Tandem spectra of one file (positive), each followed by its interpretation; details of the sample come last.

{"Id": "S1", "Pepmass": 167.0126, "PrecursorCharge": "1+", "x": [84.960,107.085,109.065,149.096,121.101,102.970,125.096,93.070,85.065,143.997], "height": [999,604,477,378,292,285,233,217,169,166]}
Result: Reads as inorganic or metal-containing ion. This scan alone may not settle the call. It comes off at 229 s.

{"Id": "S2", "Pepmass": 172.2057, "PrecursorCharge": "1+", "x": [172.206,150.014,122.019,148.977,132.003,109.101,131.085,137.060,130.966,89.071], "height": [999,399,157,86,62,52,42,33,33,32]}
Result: Best ion formula, uncertain: C11H26N+. The call may need more than this one scan. It comes off at 229 s.

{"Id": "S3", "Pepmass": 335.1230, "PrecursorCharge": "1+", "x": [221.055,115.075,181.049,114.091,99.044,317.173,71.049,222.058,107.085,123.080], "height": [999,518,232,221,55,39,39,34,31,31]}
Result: Best ion formula, uncertain: C12H25NaO7P+. It comes off at 230 s.
Annotated peaks: 221.055 C6H15NaO5P+; 181.049 C9H9O4+; 115.075 C6H11O2+; 99.044 C5H7O2+

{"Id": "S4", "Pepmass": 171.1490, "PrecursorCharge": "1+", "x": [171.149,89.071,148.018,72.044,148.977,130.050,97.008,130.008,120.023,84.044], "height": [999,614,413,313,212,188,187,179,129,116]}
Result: Ion C9H19N2O+, likely [M+H]+ of C9H18N2O; structure open. It comes off at 231 s.
Annotated peaks: 171.149 C9H19N2O+ precursor; 89.071 C3H9N2O+; 84.044 C4H6NO+; 72.044 C3H6NO+

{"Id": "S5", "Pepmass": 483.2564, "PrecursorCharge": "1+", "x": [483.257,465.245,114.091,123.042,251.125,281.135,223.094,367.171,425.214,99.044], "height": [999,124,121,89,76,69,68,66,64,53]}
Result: Ion C23H40NaO9+, likely [M+Na]+ of C23H40O9; structure open. It comes off at 232 s.
Annotated peaks: 483.257 C23H40NaO9+ precursor; 465.245 C23H38NaO8+; 425.214 C20H34NaO8+; 281.135 C13H22NaO5+; 251.125 C12H20NaO4+; 223.094 C10H16NaO4+; 123.042 C5H8NaO2+; 99.044 C5H7O2+

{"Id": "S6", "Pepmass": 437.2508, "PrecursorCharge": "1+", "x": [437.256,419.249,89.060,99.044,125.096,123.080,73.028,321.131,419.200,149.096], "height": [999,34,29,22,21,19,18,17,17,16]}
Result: Fragments with one fitting formula: 149.096 C10H13O+, 125.096 C8H13O+, 123.080 C8H11O+, 99.044 C5H7O2+, 89.060 C4H9O2+, 73.028 C3H5O2+. Often a marker: 89.060 (polyethylene glycol unit); isomers are possible. It comes off at 232 s.

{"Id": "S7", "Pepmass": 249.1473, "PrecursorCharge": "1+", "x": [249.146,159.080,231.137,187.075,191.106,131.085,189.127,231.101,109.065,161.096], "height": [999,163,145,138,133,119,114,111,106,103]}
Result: Precursor loses H2O to 231.137, C2H4O2 to 189.127. Fragments with one fitting formula: 131.085 C10H11+, 109.065 C7H9O+. It comes off at 232 s.

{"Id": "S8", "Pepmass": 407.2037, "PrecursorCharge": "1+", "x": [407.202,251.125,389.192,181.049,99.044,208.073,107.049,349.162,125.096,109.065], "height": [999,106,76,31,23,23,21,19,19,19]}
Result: Best ion formula, uncertain: C20H32NaO7+. It comes off at 234 s.
Annotated peaks: 407.202 C20H32NaO7+ precursor; 389.192 C20H30NaO6+; 349.162 C17H26NaO6+; 251.125 C12H20NaO4+; 208.073 C11H12O4+•; 181.049 C9H9O4+; 125.096 C8H13O+; 109.065 C7H9O+; 107.049 C7H7O+; 99.044 C5H7O2+

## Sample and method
Source given for the study: built environment
Instrument: Q Exactive
Run details: extract: 50% ethanol; surface location: floor_Lab; setting: research building; method: C18 positive ESI Q Exactive Plus; material: linoleum surface swab
Study: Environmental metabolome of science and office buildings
